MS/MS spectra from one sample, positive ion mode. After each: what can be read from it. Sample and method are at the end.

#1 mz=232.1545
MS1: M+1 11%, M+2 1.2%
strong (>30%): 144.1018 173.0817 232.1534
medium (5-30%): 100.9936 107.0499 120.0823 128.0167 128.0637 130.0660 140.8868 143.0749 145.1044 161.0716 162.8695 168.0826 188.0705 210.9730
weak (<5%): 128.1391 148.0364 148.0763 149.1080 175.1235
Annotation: Tentative composition C11H22NO4+. Confidence 0.85. Observed at 116 s. Collision energy 15.
Assigned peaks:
  232.1534 C11H22NO4+ (precursor)
  173.0817 C8H13O4+ loss of C3H9N
  148.0763 C9H10NO+ loss of C2H12O3
  144.1018 C7H14NO2+ loss of C4H8O2
  130.0660 C9H8N+
  120.0823 C8H10N+
  107.0499 C7H7O+

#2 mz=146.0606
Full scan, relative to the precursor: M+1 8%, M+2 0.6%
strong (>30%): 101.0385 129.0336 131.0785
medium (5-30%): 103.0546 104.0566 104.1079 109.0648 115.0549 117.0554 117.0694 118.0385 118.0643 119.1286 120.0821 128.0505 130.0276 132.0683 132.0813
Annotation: Tentative composition C9H8NO+. Confidence 0.76. Observed at 125 s. Collision energy 15.
Assigned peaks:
  129.0336 C9H5O+ loss of NH3
  128.0505 C9H6N+ loss of H2O
  118.0643 C8H8N+ loss of CO
  103.0546 C8H7+ loss of HNCO
  101.0385 C8H5+ loss of CH3NO

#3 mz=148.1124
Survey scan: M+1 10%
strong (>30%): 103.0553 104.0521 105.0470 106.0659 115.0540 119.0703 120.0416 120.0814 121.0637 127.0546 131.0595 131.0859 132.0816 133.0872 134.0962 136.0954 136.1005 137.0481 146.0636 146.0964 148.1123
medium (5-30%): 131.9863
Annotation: Tentative composition C10H14N+. Observed at 118 s. Collision energy 15.

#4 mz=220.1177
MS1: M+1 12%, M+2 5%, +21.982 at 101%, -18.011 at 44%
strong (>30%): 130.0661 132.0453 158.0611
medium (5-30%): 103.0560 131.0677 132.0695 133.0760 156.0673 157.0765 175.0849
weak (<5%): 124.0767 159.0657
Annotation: Tentative composition C9H18NO5+. This spectrum alone may not be enough to confirm it. Confidence 0.66. Observed at 114 s. Collision energy 15.
Possible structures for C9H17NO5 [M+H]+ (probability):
  pantothenic acid, CC(C)(CO)C(O)C(=O)NCCC(=O)O, p=0.51
  other, p=0.49
Assigned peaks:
  132.0453 C8H6NO+ loss of CH12O4
  130.0661 C9H8N+ loss of H10O5
  124.0767 C7H10NO+ loss of C2H8O4

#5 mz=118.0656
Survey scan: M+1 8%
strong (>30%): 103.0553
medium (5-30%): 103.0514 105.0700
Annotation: Ion formula C8H8N+; adduct and structure open. May be an in-source fragment. Observed at 127 s. Collision energy 15.

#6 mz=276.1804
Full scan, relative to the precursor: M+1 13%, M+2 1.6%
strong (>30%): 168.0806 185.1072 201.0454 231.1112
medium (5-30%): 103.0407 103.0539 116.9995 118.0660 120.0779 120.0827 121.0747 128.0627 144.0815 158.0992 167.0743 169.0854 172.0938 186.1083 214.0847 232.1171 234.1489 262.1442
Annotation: Small ions: 144.0815 C10H10N+, 118.0660 C8H8N+. No confident formula. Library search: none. Observed at 126 s. Collision energy 15.

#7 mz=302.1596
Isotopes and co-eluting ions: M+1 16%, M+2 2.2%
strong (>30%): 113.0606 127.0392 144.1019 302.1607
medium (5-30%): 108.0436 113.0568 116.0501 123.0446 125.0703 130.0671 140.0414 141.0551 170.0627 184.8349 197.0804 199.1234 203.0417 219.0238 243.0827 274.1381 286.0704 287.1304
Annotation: Tentative composition C14H24NO6+. Confidence 0.53. Observed at 112 s. Collision energy 15.
Assigned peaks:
  302.1607 C14H24NO6+ (precursor)
  197.0804 C10H13O4+
  144.1019 C7H14NO2+
  141.0551 C7H9O3+
  127.0392 C6H7O3+
  123.0446 C7H7O2+
  116.0501 C8H6N+
  113.0606 C6H9O2+
  108.0436 C6H6NO+

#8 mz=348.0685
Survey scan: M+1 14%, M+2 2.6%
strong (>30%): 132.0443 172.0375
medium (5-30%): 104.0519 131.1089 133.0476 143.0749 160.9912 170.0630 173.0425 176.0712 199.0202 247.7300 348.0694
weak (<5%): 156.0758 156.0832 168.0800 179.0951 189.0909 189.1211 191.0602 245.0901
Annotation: C14H15NNaO8+; most likely C14H15NO8 as [M+Na]+. No structure assigned. Class: Organooxygen compounds. A better scan would help confirm this. Confidence 0.72. Observed at 120 s. Collision energy 15.
Assigned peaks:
  348.0694 C14H15NNaO8+ (precursor)
  199.0202 C6H8NaO6+
  189.0909 C12H13O2+
  176.0712 C10H10NO2+
  172.0375 C8H7NNaO2+
  168.0800 C12H10N+
  132.0443 C8H6NO+

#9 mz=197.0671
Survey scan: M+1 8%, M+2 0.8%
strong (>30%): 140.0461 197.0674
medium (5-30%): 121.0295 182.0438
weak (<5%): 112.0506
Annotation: Tentatively 1,7-dimethyluric acid, Cn1c(=O)[nH]c2[nH]c(=O)n(C)c2c1=O (C7H8N4O3, [M+H]+). Class: Imidazopyrimidines. Confidence 0.59. Observed at 117 s. Collision energy 15.
Possible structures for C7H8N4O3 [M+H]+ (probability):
  1,7-dimethyluric acid, Cn1c(=O)[nH]c2[nH]c(=O)n(C)c2c1=O, p=0.59
  6,8-dihydroxy-3,7-dimethylpurin-2-one, Cn1c(=O)[nH]c(=O)c2c1[nH]c(=O)n2C, p=0.03
  other, p=0.38
Assigned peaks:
  197.0674 C7H9N4O3+ (precursor)
  140.0461 C5H6N3O2+ loss of C2H3NO
  112.0506 C4H6N3O+ loss of C3H3NO2

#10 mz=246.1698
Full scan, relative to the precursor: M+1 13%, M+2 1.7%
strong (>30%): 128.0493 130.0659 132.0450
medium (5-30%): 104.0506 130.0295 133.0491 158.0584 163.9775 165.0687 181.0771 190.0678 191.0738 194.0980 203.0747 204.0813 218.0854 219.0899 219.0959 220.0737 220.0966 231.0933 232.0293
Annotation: Tentative composition C12H24NO4+. A better scan would help confirm this. Observed at 137 s. Collision energy 15.

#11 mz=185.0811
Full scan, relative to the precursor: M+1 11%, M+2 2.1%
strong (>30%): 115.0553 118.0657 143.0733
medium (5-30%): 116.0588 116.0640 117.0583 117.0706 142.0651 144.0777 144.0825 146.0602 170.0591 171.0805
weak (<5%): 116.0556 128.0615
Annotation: Small ions: 142.0651 C10H8N+, 118.0657 C8H8N+, 117.0706 C9H9+. Ranked ion formulas (unconfirmed): C10H9N4+ (score 0.26, explains 74%). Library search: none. Observed at 131 s. Collision energy 15.

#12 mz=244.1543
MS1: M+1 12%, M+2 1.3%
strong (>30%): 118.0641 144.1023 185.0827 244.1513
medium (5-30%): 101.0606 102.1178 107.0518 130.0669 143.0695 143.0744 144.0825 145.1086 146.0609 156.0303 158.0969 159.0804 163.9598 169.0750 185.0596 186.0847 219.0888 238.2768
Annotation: Small ions: 101.0606 C5H9O2+. No confident formula. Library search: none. Observed at 128 s. Collision energy 15.

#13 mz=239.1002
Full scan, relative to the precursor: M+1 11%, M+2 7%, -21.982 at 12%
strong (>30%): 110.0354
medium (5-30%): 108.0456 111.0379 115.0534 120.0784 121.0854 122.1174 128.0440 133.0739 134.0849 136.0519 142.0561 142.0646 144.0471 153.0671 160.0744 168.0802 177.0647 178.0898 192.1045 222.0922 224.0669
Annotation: Small ions: 121.0854 C5H13O3+. No confident formula. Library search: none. Observed at 108 s. Collision energy 15.

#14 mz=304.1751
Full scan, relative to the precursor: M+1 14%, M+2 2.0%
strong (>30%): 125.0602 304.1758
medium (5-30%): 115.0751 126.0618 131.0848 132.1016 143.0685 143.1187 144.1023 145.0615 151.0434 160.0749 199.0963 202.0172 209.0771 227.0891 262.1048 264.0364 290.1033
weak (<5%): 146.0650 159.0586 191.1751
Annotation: Likely the lipid CAR 7:1;O2 (C14H25NO6, [M+H]+). A better scan would help confirm this. Confidence 0.71. Observed at 120 s. Collision energy 15.
Assigned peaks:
  304.1758 C14H26NO6+ (precursor)
  199.0963 C10H15O4+
  160.0749 C10H10NO+
  144.1023 C7H14NO2+
  132.1016 C6H14NO2+
  131.0848 C10H11+
  125.0602 C7H9O2+
  115.0751 C6H11O2+

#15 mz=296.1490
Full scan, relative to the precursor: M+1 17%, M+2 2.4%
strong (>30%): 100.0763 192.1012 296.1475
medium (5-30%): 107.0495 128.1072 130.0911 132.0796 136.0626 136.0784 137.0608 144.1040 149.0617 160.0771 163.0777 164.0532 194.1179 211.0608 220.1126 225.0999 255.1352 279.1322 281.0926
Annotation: Tentative composition C15H22NO5+. Confidence 0.53. Observed at 121 s. Collision energy 15.
Assigned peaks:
  296.1475 C15H22NO5+ (precursor)
  211.0608 C10H11O5+ loss of C5H11N
  194.1179 C11H16NO2+
  192.1012 C11H14NO2+
  160.0771 C10H10NO+
  137.0608 C8H9O2+
  132.0796 C9H10N+
  128.1072 C7H14NO+
  107.0495 C7H7O+
  100.0763 C5H10NO+

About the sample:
Mass spectrometer: Waters SYNAPT G2-S
